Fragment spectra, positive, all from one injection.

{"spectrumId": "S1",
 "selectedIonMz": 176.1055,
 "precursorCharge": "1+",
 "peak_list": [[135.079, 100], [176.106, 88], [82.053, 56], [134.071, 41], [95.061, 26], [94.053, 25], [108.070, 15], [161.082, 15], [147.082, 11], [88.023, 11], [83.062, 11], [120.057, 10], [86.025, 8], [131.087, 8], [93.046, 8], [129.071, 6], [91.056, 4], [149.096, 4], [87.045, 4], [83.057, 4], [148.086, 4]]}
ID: Low-mass fragments fit 161.082 C8H9N4+, 134.071 C7H8N3+. tR 0.1 min.

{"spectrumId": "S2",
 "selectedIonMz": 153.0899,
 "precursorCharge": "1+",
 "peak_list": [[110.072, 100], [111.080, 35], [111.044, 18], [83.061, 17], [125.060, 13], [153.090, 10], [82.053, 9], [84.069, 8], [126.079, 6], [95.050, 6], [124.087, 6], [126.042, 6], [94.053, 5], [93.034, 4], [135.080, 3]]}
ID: Ion C9H13O2+, likely [M+H]+ of C9H12O2; structure open. tR 0.1 min.

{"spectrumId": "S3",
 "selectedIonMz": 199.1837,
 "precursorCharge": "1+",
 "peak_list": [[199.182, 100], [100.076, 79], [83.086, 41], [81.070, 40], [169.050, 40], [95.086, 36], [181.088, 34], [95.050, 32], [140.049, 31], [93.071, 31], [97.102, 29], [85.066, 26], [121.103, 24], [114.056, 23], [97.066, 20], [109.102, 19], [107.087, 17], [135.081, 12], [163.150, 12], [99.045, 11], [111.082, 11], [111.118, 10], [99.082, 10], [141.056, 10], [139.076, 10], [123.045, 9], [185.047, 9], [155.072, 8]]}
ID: No confident match or formula. tR 0.1 min.

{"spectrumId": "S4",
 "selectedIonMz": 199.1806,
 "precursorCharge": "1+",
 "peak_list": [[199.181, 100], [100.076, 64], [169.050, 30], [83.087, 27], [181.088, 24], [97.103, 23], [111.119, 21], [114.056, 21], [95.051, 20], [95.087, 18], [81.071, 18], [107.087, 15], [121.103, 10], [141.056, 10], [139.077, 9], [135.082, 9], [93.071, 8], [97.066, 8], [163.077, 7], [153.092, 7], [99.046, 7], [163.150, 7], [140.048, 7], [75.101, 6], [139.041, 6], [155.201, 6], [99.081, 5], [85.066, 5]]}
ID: Ion formula probably C11H23N2O+. Another ion of the same compound would help confirm this. tR 0.2 min.

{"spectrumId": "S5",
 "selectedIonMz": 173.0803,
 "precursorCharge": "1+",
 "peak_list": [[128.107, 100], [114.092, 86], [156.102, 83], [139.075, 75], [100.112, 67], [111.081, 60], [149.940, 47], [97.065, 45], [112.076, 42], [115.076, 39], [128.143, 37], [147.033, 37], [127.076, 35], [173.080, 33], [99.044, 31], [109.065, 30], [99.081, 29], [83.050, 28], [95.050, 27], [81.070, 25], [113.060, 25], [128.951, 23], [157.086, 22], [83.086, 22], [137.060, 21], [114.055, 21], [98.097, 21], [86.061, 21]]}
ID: The ion is C8H13O4+. A better scan would help confirm this. tR 0.5 min.

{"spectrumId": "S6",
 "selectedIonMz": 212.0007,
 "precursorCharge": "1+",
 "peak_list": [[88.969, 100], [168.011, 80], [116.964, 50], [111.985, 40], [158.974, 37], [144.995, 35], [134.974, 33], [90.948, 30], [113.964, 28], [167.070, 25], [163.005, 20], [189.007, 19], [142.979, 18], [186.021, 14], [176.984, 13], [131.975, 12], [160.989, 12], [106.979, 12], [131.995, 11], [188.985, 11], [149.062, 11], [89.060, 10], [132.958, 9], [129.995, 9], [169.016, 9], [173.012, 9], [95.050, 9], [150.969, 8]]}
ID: Reads as iron adduct ion (FeC7H10NO3+). tR 0.6 min.

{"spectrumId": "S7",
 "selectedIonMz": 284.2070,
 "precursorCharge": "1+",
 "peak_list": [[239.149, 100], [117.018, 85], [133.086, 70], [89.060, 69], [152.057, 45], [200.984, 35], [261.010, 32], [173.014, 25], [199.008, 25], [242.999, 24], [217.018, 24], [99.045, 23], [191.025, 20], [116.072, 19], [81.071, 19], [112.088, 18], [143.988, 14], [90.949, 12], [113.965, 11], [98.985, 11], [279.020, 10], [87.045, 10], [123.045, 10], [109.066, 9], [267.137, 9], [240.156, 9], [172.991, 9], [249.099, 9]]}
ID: Ion C12H30NO6+, likely [M+NH4]+ of C12H26O6; structure open. Class: Organooxygen compounds. A better scan would help confirm this. tR 0.6 min.
Chance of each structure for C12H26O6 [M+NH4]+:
  3,6,9,12,15-Pentaoxaheptadecan-1-ol, CCOCCOCCOCCOCCOCCO 0.49
  none of these 0.51
Peaks:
  87.045 = C4H7O2+
  89.060 = C4H9O2+
  109.066 = C7H9O+
  117.018 = C4H5O4+
  239.149 = C10H23O6+ (loss of C2H7N)

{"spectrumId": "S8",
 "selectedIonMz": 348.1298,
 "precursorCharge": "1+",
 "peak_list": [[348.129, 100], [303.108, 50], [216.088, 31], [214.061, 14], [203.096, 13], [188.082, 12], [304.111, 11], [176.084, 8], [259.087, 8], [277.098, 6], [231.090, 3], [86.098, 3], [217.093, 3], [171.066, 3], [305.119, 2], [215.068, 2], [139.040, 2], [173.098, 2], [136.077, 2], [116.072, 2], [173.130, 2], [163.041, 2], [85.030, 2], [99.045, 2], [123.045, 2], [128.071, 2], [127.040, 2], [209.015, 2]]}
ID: Likely Kinetin Riboside, OCC1OC(n2cnc3c(NCc4ccco4)ncnc32)C(O)C1O or a close isomer (C15H17N5O5, [M+H]+). A better scan would help confirm this. tR 0.6 min.
Chance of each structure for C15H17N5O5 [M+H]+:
  Kinetin Riboside, OCC1OC(n2cnc3c(NCc4ccco4)ncnc32)C(O)C1O 0.38
  none of these 0.62
Peaks:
  188.082 = C10H10N3O+
  214.061 = C11H8N3O2+
  216.088 = C10H10N5O+
  303.108 = C14H15N4O4+ (loss of CH3NO)
  348.129 = precursor

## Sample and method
Listed for the study as a whole: Homo sapiens, environmental samples
Acquired on: Orbitrap (Q-Exactive)
Study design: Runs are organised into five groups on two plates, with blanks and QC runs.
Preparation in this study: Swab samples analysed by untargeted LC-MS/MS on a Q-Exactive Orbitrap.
This injection: material: swab
